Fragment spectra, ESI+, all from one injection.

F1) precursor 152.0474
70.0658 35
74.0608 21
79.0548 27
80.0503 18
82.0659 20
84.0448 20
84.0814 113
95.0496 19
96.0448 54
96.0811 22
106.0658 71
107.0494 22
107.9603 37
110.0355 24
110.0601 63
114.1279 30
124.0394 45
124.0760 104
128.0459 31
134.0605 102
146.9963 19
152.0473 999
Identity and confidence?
By mass alone: 124.0394 C6H6NO2+, 110.0355 C4H4N3O+, 107.0494 C7H7O+, 96.0448 C5H6NO+, 95.0496 C6H7O+, 84.0814 C5H10N+, 84.0448 C4H6NO+, 79.0548 C6H7+. Commonly read as 84.0814 (lysine or pipecolate immonium), 84.0448 (glutamate or glutamine fragment), though other structures fit. Eluted at 422 s.

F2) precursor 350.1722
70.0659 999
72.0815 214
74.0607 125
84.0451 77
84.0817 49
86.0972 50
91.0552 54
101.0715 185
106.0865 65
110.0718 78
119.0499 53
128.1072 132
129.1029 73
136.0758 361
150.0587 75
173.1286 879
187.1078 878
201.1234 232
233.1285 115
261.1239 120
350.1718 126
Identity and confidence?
Tentatively Tyr-Pro-Ala, CC(NC(=O)C1CCCN1C(=O)C(N)Cc1ccc(O)cc1)C(=O)O or a related isomer (C17H23N3O5, [M+H]+). Eluted at 401 s.
Assigned peaks: m/z 70.0659 C4H8N+; m/z 72.0815 C4H10N+; m/z 74.0607 C3H8NO+; m/z 84.0451 C4H6NO+; m/z 84.0817 C5H10N+; m/z 86.0972 C5H12N+; m/z 91.0552 C7H7+; m/z 101.0715 C4H9N2O+; m/z 106.0865 C4H12NO2+; m/z 110.0718 C5H8N3+; m/z 119.0499 C8H7O+; m/z 128.1072 C7H14NO+; m/z 129.1029 C6H13N2O+; m/z 136.0758 C8H10NO+; m/z 173.1286 C8H17N2O2+; m/z 187.1078 C8H15N2O3+; m/z 201.1234 C9H17N2O3+; m/z 233.1285 C13H17N2O2+; m/z 261.1239 C14H17N2O3+; m/z 350.1718 precursor
Possible structures for C17H23N3O5 [M+H]+ (probability): Tyr-Pro-Ala, CC(NC(=O)C1CCCN1C(=O)C(N)Cc1ccc(O)cc1)C(=O)O (0.60); something else (0.40)

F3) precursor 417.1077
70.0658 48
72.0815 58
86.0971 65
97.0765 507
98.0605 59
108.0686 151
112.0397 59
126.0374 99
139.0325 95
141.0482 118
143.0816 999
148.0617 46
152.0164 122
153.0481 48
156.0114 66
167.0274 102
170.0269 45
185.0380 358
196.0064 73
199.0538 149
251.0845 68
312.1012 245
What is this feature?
Tentatively O-Carbamoyl-deacetylcephalosporin C, NC(=O)OCC1=C(C(=O)O)N2C(=O)C(NC(=O)CCCC(N)C(=O)O)C2SC1 or a related isomer (C15H20N4O8S, [M+H]+). Eluted at 406 s.
Assigned peaks: m/z 70.0658 C4H8N+; m/z 72.0815 C4H10N+; m/z 86.0971 C5H12N+; m/z 97.0765 C5H9N2+; m/z 98.0605 C5H8NO+; m/z 108.0686 C6H8N2+•; m/z 112.0397 C5H6NO2+; m/z 126.0374 C6H8NS+; m/z 139.0325 C6H7N2S+; m/z 141.0482 C6H9N2S+; m/z 143.0816 C6H11N2O2+; m/z 148.0617 C5H10NO4+; m/z 152.0164 C7H6NOS+; m/z 153.0481 C7H9N2S+; m/z 156.0114 C6H6NO2S+; m/z 167.0274 C7H7N2OS+; m/z 170.0269 C7H8NO2S+; m/z 196.0064 C8H6NO3S+; m/z 199.0538 C8H11N2O2S+; m/z 251.0845 C12H15N2O2S+; m/z 312.1012 C13H18N3O4S+
Possible structures for C15H20N4O8S [M+H]+ (probability): O-Carbamoyl-deacetylcephalosporin C, NC(=O)OCC1=C(C(=O)O)N2C(=O)C(NC(=O)CCCC(N)C(=O)O)C2SC1 (0.43); something else (0.57)

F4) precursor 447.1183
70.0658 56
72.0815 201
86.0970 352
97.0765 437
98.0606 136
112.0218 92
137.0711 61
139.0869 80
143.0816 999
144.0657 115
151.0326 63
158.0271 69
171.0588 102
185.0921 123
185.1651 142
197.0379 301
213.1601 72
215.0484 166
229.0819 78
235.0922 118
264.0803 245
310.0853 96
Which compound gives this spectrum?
[M+H]+ of C16H22N4O9S; best candidate, uncertain: Cephamycin C, COC1(NC(=O)CCCC(N)C(=O)O)C(=O)N2C(C(=O)O)=C(COC(N)=O)CSC21. Eluted at 417 s.
Assigned peaks: m/z 70.0658 C4H8N+; m/z 72.0815 C4H10N+; m/z 86.0970 C5H12N+; m/z 97.0765 C5H9N2+; m/z 98.0606 C5H8NO+; m/z 112.0218 C5H6NS+; m/z 137.0711 C7H9N2O+; m/z 139.0869 C7H11N2O+; m/z 143.0816 C6H11N2O2+; m/z 144.0657 C6H10NO3+; m/z 151.0326 C7H7N2S+; m/z 158.0271 C6H8NO2S+; m/z 171.0588 C7H11N2OS+; m/z 185.0921 C8H13N2O3+; m/z 197.0379 C8H9N2O2S+; m/z 215.0484 C8H11N2O3S+; m/z 229.0819 C9H13N2O5+; m/z 235.0922 C8H15N2O6+; m/z 264.0803 C12H14N3O2S+; m/z 310.0853 C13H16N3O4S+
Possible structures for C16H22N4O9S [M+H]+ (probability): Cephamycin C, COC1(NC(=O)CCCC(N)C(=O)O)C(=O)N2C(C(=O)O)=C(COC(N)=O)CSC21 (0.67); something else (0.33)

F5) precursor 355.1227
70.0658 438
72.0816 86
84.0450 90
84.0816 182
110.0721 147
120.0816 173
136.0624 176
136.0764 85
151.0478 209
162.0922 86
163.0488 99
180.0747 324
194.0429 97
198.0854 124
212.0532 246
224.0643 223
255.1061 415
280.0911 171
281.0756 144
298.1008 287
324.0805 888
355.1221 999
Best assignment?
Mass differences fit CH5N to 324.0805, C2H5NO2 to 280.0911. By mass alone: 136.0764 C8H10NO+, 136.0624 C5H6N5+, 84.0450 C4H6NO+. Commonly read as 136.0624 (protonated adenine), though other structures fit. Eluted at 416 s.

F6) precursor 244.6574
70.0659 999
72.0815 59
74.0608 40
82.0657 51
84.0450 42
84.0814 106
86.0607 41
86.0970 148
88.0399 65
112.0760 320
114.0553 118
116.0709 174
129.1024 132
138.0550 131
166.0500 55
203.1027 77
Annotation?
No annotation. Eluted at 410 s.

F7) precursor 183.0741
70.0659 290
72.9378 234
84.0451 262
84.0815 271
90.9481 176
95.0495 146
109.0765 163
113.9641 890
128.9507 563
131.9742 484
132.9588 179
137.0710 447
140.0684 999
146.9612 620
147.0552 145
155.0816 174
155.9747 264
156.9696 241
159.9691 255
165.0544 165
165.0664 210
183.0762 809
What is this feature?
Mass differences fit HNCO to 140.0684. Eluted at 419 s.

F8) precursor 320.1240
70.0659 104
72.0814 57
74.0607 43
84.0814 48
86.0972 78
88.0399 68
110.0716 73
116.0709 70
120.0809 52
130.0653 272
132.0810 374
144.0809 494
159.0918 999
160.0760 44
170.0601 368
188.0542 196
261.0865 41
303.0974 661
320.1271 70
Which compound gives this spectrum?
Tentatively Tryptophyl-Aspartate, NC(Cc1c[nH]c2ccccc12)C(=O)NC(CC(=O)O)C(=O)O or a related isomer (C15H17N3O5, [M+H]+). Class: Carboxylic acids and derivatives. Eluted at 415 s.
Assigned peaks: m/z 70.0659 C4H8N+; m/z 72.0814 C4H10N+; m/z 74.0607 C3H8NO+; m/z 84.0814 C5H10N+; m/z 86.0972 C5H12N+; m/z 88.0399 C3H6NO2+; m/z 110.0716 C5H8N3+; m/z 116.0709 C5H10NO2+; m/z 120.0809 C8H10N+; m/z 130.0653 C9H8N+; m/z 132.0810 C9H10N+; m/z 144.0809 C10H10N+; m/z 159.0918 C10H11N2+; m/z 160.0760 C10H10NO+; m/z 170.0601 C11H8NO+; m/z 303.0974 C15H15N2O5+; m/z 320.1271 precursor
Possible structures for C15H17N3O5 [M+H]+ (probability): Tryptophyl-Aspartate, NC(Cc1c[nH]c2ccccc12)C(=O)NC(CC(=O)O)C(=O)O (0.70); something else (0.30)

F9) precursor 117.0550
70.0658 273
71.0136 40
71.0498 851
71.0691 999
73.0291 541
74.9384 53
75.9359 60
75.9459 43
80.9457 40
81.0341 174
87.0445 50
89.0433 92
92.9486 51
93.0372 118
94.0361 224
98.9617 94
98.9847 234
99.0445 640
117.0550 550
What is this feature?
Mass differences fit H2O to 99.0445, 2 H2O to 81.0341, CH2O2 to 71.0498. By mass alone: 99.0445 C5H7O2+, 87.0445 C4H7O2+. Eluted at 413 s.

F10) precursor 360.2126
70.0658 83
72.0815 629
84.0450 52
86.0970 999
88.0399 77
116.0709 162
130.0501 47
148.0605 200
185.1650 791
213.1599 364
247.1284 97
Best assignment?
Tentatively Ile-Val-Glu, CCC(C)C(N)C(=O)NC(C(=O)NC(CCC(=O)O)C(=O)O)C(C)C or a related isomer (C16H29N3O6, [M+H]+). Class: Polypeptides. Eluted at 406 s.
Assigned peaks: m/z 70.0658 C4H8N+; m/z 72.0815 C4H10N+; m/z 84.0450 C4H6NO+; m/z 86.0970 C5H12N+; m/z 88.0399 C3H6NO2+; m/z 116.0709 C5H10NO2+; m/z 130.0501 C5H8NO3+; m/z 148.0605 C5H10NO4+; m/z 185.1650 C10H21N2O+; m/z 213.1599 C11H21N2O2+; m/z 247.1284 C10H19N2O5+
Possible structures for C16H29N3O6 [M+H]+ (probability): Ile-Val-Glu, CCC(C)C(N)C(=O)NC(C(=O)NC(CCC(=O)O)C(=O)O)C(C)C (0.32); Leu-Val-Glu, CC(C)CC(N)C(=O)NC(C(=O)NC(CCC(=O)O)C(=O)O)C(C)C (0.06); Val-Ile-Glu, CCC(C)C(NC(=O)C(N)C(C)C)C(=O)NC(CCC(=O)O)C(=O)O (0.04); something else (0.58)

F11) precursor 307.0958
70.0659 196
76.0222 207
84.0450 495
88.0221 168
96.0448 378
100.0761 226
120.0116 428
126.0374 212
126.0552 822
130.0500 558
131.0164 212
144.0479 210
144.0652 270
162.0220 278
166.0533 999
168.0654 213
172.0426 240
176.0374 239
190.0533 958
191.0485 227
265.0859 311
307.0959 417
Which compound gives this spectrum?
Ion C11H19N2O6S+, likely [M+H]+ of C11H18N2O6S; structure open. Eluted at 410 s.
Assigned peaks: m/z 70.0659 C4H8N+; m/z 76.0222 C2H6NS+; m/z 84.0450 C4H6NO+; m/z 88.0221 C3H6NS+; m/z 96.0448 C5H6NO+; m/z 100.0761 C5H10NO+; m/z 120.0116 C3H6NO2S+; m/z 126.0374 C6H8NS+; m/z 126.0552 C6H8NO2+; m/z 130.0500 C5H8NO3+; m/z 131.0164 C5H7O2S+; m/z 144.0479 C6H10NOS+; m/z 144.0652 C6H10NO3+; m/z 162.0220 C5H8NO3S+; m/z 166.0533 C5H12NO3S+; m/z 168.0654 C8H10NO3+; m/z 172.0426 C7H10NO2S+; m/z 176.0374 C6H10NO3S+; m/z 190.0533 C7H12NO3S+; m/z 191.0485 C6H11N2O3S+; m/z 265.0859 C9H17N2O5S+; m/z 307.0959 precursor

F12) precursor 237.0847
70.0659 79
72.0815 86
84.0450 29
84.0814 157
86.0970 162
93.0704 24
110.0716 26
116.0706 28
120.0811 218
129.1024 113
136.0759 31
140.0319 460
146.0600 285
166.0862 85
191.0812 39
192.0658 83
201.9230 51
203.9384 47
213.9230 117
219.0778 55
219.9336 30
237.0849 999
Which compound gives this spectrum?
Ion formula probably C9H14N2NaO4+. This ion alone may not settle the call. Eluted at 413 s.
Assigned peaks: m/z 70.0659 C4H8N+; m/z 72.0815 C4H10N+; m/z 84.0450 C4H6NO+; m/z 84.0814 C5H10N+; m/z 86.0970 C5H12N+; m/z 93.0704 C7H9+; m/z 116.0706 C5H10NO2+; m/z 120.0811 C8H10N+; m/z 129.1024 C6H13N2O+; m/z 136.0759 C8H10NO+; m/z 140.0319 C4H7NNaO3+; m/z 146.0600 C9H8NO+; m/z 166.0862 C9H12NO2+; m/z 237.0849 precursor

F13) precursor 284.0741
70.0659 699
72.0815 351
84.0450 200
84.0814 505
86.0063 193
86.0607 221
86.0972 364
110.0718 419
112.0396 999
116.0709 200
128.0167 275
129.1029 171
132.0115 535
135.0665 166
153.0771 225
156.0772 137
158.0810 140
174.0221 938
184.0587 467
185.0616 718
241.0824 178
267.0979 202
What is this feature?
Ion C10H15NNaO7+, likely [M+Na]+ of C10H15NO7; structure open. Class: Carboxylic acids and derivatives. This ion alone may not settle the call. Eluted at 420 s.
Assigned peaks: m/z 70.0659 C4H8N+; m/z 72.0815 C4H10N+; m/z 84.0450 C4H6NO+; m/z 84.0814 C5H10N+; m/z 86.0607 C4H8NO+; m/z 86.0972 C5H12N+; m/z 112.0396 C5H6NO2+; m/z 116.0709 C5H10NO2+; m/z 158.0810 C7H12NO3+; m/z 184.0587 C6H11NNaO4+

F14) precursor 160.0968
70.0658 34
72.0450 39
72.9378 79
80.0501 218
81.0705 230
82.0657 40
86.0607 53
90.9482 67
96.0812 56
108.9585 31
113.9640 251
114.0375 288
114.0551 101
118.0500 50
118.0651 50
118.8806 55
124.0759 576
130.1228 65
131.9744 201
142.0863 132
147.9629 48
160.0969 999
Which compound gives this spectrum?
Ion C7H14NO3+, likely [M+H]+ of C7H13NO3; structure open. Eluted at 409 s.
Assigned peaks: m/z 70.0658 C4H8N+; m/z 72.0450 C3H6NO+; m/z 80.0501 C5H6N+; m/z 81.0705 C6H9+; m/z 82.0657 C5H8N+; m/z 86.0607 C4H8NO+; m/z 96.0812 C6H10N+; m/z 114.0551 C5H8NO2+; m/z 118.0500 C4H8NO3+; m/z 124.0759 C7H10NO+; m/z 142.0863 C7H12NO2+; m/z 160.0969 precursor

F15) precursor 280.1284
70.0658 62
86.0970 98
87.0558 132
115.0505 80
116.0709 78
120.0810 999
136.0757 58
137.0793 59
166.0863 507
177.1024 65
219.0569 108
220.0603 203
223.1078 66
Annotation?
Likely Gly-Gly-Phe, NCC(=O)NCC(=O)NC(Cc1ccccc1)C(=O)O or a close isomer (C13H17N3O4, [M+H]+). Eluted at 405 s.
Assigned peaks: m/z 70.0658 C4H8N+; m/z 86.0970 C5H12N+; m/z 87.0558 C3H7N2O+; m/z 115.0505 C4H7N2O2+; m/z 116.0709 C5H10NO2+; m/z 120.0810 C8H10N+; m/z 136.0757 C8H10NO+; m/z 166.0863 C9H12NO2+; m/z 177.1024 C10H13N2O+; m/z 220.0603 C11H10NO4+; m/z 223.1078 C11H15N2O3+
Possible structures for C13H17N3O4 [M+H]+ (probability): Gly-Gly-Phe, NCC(=O)NCC(=O)NC(Cc1ccccc1)C(=O)O (0.72); something else (0.28)

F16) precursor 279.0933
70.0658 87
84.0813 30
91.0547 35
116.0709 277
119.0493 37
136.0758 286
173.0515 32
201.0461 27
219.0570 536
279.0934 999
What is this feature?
Tentative formulas, best first: C14H13F2N2O2+, score 0.17. By mass alone: 136.0758 C8H10NO+, 84.0813 C5H10N+. Commonly read as 136.0758 (tyrosine immonium), though other structures fit. Eluted at 420 s.

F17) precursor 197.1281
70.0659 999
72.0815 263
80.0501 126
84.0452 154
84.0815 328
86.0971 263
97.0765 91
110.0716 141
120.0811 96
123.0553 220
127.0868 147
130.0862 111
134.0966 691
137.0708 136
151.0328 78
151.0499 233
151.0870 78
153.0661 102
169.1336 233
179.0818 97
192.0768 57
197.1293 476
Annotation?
Ion formula probably C10H17N2O2+. Eluted at 407 s.
Assigned peaks: m/z 70.0659 C4H8N+; m/z 72.0815 C4H10N+; m/z 80.0501 C5H6N+; m/z 84.0452 C4H6NO+; m/z 84.0815 C5H10N+; m/z 86.0971 C5H12N+; m/z 97.0765 C5H9N2+; m/z 120.0811 C8H10N+; m/z 123.0553 C6H7N2O+; m/z 127.0868 C6H11N2O+; m/z 130.0862 C6H12NO2+; m/z 134.0966 C9H12N+; m/z 137.0708 C7H9N2O+; m/z 151.0870 C8H11N2O+; m/z 153.0661 C7H9N2O2+; m/z 169.1336 C9H17N2O+; m/z 197.1293 precursor

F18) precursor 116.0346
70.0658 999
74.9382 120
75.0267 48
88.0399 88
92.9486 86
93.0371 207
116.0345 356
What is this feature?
Ion formula C4H6NO3+; adduct and structure open. Possibly formed in the source. Some main peaks are unassigned, so the spectrum may be mixed. Eluted at 412 s.

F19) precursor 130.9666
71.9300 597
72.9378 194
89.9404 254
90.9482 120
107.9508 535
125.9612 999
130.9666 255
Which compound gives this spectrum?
Likely inorganic or metal-containing ion. Eluted at 421 s.

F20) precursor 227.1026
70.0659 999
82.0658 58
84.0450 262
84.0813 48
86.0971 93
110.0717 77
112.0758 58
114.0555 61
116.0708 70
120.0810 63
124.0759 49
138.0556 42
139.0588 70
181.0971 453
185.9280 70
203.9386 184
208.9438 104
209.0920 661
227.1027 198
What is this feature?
Tentatively Cyclo(Pro-Glu), O=C(O)CCC1NC(=O)C2CCCN2C1=O or a related isomer (C10H14N2O4, [M+H]+). Eluted at 416 s.
Assigned peaks: m/z 70.0659 C4H8N+; m/z 82.0658 C5H8N+; m/z 84.0450 C4H6NO+; m/z 84.0813 C5H10N+; m/z 86.0971 C5H12N+; m/z 112.0758 C6H10NO+; m/z 114.0555 C5H8NO2+; m/z 116.0708 C5H10NO2+; m/z 120.0810 C8H10N+; m/z 124.0759 C7H10NO+; m/z 138.0556 C7H8NO2+; m/z 181.0971 C9H13N2O2+; m/z 209.0920 C10H13N2O3+; m/z 227.1027 precursor
Possible structures for C10H14N2O4 [M+H]+ (probability): Cyclo(Pro-Glu), O=C(O)CCC1NC(=O)C2CCCN2C1=O (0.65); something else (0.35)

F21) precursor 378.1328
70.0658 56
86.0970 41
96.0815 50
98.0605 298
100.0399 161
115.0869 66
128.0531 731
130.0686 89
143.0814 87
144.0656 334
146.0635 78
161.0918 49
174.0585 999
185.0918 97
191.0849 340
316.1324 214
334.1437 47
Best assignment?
Tentative formulas, best first: C14H24N3O7S+, score 0.49. By mass alone: 144.0656 C6H10NO3+, 143.0814 C6H11N2O2+, 115.0869 C5H11N2O+, 100.0399 C4H6NO2+, 98.0605 C5H8NO+. Eluted at 415 s.

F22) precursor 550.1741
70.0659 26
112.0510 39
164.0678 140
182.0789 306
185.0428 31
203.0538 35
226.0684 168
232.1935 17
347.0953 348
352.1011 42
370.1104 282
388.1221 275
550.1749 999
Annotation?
Ion C20H33NNaO15+, likely [M+Na]+ of C20H33NO15; structure open. Eluted at 414 s.
Assigned peaks: m/z 70.0659 C4H8N+; m/z 164.0678 C7H11NNaO2+; m/z 182.0789 C7H13NNaO3+; m/z 185.0428 C6H10NaO5+; m/z 203.0538 C6H12NaO6+; m/z 226.0684 C8H13NNaO5+; m/z 347.0953 C12H20NaO10+; m/z 352.1011 C14H19NNaO8+; m/z 388.1221 C14H23NNaO10+; m/z 550.1749 precursor

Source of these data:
Sample origin: Streptomyces clavuligerus
Study design: Streptomyces clavuligerus wild type and strains overexpressing frr, rpsL or rpsL variants (K88E, L90K, R94G) were grown on solid media and extracted with methanol or ethyl acetate. Untargeted LC-MS/MS and molecular networking were used to find specialized metabolites, including ones from silent gene clusters.
Strain: ATCC 27064
Study: Streptomyces clavuligerus Lab
Repository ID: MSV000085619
